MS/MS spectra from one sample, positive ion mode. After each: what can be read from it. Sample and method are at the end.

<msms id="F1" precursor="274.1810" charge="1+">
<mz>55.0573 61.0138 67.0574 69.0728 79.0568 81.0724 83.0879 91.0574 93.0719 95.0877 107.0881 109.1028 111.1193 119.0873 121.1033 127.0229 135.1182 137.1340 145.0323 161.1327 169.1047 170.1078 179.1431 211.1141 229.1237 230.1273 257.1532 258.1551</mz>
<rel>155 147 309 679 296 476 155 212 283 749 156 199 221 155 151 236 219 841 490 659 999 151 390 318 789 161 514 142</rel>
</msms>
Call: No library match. No confident formula. By mass alone: 161.1327 C12H17+, 137.1340 C10H17+, 135.1182 C10H15+, 119.0873 C9H11+, 109.1028 C8H13+. Retention 6.1 min.

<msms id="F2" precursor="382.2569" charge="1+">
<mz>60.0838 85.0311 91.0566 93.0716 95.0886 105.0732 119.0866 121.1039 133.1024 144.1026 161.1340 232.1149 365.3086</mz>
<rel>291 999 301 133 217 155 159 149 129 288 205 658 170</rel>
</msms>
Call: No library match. No confident formula. By mass alone: 161.1340 C12H17+, 133.1024 C10H13+, 119.0866 C9H11+. Retention 6.4 min.

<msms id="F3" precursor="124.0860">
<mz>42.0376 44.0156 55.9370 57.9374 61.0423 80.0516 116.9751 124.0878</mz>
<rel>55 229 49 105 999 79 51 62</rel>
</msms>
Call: Likely formula C6H9N3 ([M+H]+, ion C6H10N3+). Some main peaks are unassigned, so the spectrum may be mixed. Retention 7.4 min.

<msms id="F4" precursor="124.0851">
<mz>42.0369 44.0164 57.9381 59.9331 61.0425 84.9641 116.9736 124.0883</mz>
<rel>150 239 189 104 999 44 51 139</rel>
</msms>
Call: Best ion formula, uncertain: C6H10N3+. A better scan would help confirm this. Some main peaks are unassigned, so the spectrum may be mixed. Retention 9.5 min.

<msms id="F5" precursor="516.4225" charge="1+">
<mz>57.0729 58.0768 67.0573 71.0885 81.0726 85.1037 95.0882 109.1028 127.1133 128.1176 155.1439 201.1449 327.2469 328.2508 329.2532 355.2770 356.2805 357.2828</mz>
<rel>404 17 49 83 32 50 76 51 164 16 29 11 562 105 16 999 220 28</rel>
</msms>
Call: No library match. No confident formula. By mass alone: 127.1133 C8H15O+, 109.1028 C8H13+. Retention 11.9 min.

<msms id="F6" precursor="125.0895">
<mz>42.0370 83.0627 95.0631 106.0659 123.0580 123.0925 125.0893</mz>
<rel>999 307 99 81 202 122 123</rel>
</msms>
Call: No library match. No confident formula. Retention 13.0 min.

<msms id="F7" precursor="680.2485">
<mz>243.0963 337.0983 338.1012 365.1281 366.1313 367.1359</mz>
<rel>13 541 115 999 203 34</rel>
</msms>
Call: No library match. Tentative formulas, best first: C32H42NO15+ (100% of fragment height). Retention 13.4 min.

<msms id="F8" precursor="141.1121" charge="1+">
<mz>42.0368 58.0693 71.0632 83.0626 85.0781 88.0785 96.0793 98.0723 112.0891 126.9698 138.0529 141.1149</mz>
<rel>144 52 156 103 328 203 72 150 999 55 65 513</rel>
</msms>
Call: Ion formula C6H13N4+; adduct and structure open. A better scan would help confirm this. Some main peaks are unassigned, so the spectrum may be mixed. Retention 14.6 min.

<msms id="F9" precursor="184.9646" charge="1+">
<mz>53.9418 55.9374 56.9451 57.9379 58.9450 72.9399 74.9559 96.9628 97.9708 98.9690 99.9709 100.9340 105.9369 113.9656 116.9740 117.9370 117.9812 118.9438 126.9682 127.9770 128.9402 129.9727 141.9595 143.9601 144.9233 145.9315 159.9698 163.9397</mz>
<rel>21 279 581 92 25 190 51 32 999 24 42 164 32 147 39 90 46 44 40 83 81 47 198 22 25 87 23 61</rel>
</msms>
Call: Likely inorganic or metal-containing ion. Retention 16.5 min.

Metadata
Organism: Mus musculus
MS platform: impact II
Method: reversed-phase C18, positive mode, Impact II QTOF
Dataset: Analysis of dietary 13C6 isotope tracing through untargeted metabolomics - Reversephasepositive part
